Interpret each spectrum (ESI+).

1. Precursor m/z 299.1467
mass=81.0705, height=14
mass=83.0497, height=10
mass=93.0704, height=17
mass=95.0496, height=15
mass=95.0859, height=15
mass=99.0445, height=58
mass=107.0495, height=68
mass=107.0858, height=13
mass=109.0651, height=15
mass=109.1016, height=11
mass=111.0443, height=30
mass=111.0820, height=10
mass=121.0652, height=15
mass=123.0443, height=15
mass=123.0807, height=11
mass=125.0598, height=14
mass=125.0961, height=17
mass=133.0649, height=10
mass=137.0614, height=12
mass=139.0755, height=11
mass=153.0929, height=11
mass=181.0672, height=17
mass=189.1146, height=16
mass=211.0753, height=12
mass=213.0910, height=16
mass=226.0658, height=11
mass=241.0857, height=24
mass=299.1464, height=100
Low-mass fragments fit 121.0652 C8H9O+, 109.0651 C7H9O+, 107.0495 C7H7O+, 99.0445 C5H7O2+, 95.0859 C7H11+, 95.0496 C6H7O+, 93.0704 C7H9+, 81.0705 C6H9+. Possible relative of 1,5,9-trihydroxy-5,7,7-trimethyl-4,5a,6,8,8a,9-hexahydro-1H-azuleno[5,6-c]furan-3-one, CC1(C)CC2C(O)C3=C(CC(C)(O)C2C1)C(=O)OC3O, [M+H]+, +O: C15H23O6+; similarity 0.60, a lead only. Eluted at 3.3 min.

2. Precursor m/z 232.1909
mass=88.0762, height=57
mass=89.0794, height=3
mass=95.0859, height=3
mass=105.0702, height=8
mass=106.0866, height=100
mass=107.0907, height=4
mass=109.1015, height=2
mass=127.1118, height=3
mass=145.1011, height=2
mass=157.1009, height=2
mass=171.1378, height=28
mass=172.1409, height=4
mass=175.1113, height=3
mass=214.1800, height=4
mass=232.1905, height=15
[M+H]+ of C12H25NO3, probably N,N-bis(2-hydroxyethyl)octanamide, CCCCCCCC(=O)N(CCO)CCO. Class: Fatty Acyls. Eluted at 3.3 min.
Candidates for C12H25NO3 [M+H]+, with the chance of each: N,N-bis(2-hydroxyethyl)octanamide, CCCCCCCC(=O)N(CCO)CCO, p=0.77; none of these, p=0.23

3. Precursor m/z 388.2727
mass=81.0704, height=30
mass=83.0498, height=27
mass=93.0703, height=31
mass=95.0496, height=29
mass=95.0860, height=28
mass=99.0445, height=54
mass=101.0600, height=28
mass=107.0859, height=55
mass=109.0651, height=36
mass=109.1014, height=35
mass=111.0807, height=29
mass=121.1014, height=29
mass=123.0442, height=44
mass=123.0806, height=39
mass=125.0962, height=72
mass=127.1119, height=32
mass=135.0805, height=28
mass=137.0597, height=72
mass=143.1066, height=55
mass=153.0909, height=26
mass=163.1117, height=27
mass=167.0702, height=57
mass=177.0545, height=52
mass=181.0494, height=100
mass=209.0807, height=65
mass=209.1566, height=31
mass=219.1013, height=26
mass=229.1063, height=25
Low-mass fragments fit 111.0807 C7H11O+, 109.1014 C8H13+, 109.0651 C7H9O+, 107.0859 C8H11+, 99.0445 C5H7O2+, 95.0496 C6H7O+, 93.0703 C7H9+, 81.0704 C6H9+. Eluted at 3.4 min.

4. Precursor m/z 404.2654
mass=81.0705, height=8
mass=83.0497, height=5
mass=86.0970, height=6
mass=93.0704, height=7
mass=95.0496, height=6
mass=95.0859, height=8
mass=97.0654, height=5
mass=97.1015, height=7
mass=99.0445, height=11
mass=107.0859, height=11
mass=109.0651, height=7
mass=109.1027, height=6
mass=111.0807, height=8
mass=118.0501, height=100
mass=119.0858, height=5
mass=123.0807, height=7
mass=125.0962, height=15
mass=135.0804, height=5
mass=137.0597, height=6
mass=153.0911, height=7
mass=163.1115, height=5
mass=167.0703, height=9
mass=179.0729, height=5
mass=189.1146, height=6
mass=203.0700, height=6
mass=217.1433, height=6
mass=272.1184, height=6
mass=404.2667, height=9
Low-mass fragments fit 123.0807 C8H11O+, 118.0501 C4H8NO3+, 111.0807 C7H11O+, 107.0859 C8H11+, 99.0445 C5H7O2+, 97.1015 C7H13+, 95.0859 C7H11+, 81.0705 C6H9+. Tentative formulas, best first: C20H38NO7+, score 0.35. Eluted at 3.4 min.

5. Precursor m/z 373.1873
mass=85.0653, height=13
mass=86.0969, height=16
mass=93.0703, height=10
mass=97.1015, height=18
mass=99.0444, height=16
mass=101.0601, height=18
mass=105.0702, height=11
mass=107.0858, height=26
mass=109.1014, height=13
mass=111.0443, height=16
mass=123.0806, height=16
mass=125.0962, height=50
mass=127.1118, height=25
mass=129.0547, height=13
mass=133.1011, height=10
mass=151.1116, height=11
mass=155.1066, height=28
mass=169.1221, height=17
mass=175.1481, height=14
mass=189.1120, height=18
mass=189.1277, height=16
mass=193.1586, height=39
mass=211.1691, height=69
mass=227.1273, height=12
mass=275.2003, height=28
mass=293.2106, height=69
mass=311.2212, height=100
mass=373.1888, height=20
Low-mass fragments fit 111.0443 C6H7O2+, 109.1014 C8H13+, 107.0858 C8H11+, 101.0601 C5H9O2+, 99.0444 C5H7O2+, 97.1015 C7H13+, 86.0969 C5H12N+, 85.0653 C5H9O+. Possible markers: 86.0969 (leucine or isoleucine immonium). Eluted at 3.4 min.

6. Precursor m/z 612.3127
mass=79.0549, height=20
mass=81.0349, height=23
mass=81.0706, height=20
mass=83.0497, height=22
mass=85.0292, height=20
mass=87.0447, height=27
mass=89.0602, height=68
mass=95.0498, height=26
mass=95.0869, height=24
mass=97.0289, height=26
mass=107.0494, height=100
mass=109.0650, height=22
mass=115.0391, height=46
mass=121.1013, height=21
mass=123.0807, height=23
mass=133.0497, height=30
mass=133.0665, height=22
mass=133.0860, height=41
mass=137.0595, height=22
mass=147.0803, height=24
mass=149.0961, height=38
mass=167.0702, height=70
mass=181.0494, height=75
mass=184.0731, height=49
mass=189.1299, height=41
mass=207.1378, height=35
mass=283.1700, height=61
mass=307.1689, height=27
Low-mass fragments fit 123.0807 C8H11O+, 115.0391 C5H7O3+, 109.0650 C7H9O+, 107.0494 C7H7O+, 97.0289 C5H5O2+, 95.0498 C6H7O+, 89.0602 C4H9O2+, 87.0447 C4H7O2+. Possible markers: 89.0602 (polyethylene glycol unit). Eluted at 3.4 min.

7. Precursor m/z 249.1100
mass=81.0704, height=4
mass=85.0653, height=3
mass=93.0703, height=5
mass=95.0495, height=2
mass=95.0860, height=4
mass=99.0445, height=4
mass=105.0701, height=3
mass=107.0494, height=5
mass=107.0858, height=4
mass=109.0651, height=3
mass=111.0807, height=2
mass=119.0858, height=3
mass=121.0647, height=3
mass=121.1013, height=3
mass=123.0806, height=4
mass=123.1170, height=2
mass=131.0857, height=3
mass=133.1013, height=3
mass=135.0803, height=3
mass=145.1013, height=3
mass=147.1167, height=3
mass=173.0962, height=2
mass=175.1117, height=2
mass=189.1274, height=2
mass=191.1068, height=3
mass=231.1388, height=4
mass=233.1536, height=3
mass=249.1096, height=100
Likely formula C12H18O4 ([M+Na]+, ion C12H18NaO4+). This ion alone may not settle the call. Eluted at 3.4 min.

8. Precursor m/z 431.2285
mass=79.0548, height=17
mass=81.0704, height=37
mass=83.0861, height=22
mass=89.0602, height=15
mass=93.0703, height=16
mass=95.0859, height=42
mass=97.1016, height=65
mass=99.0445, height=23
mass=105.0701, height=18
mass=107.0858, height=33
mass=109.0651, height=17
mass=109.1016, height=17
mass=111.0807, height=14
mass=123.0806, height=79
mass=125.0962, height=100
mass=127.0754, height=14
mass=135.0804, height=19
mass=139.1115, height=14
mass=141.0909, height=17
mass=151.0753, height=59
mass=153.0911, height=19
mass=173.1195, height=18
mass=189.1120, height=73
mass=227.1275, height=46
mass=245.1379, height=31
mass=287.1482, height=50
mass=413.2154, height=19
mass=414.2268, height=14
Main product ions: 189.1120 C9H17O4+, 125.0962 C8H13O+, 123.0806 C8H11O+. Best ion formula, uncertain: C21H35O9+. Eluted at 3.4 min.

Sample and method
Species: Homo sapiens
MS platform: Q Exactive
Material: skin swab
Data set: Wide MS Course Group 5 Person 1 through 2
Tags: Human Skin, Metabolomics, Meta-metabolimcs
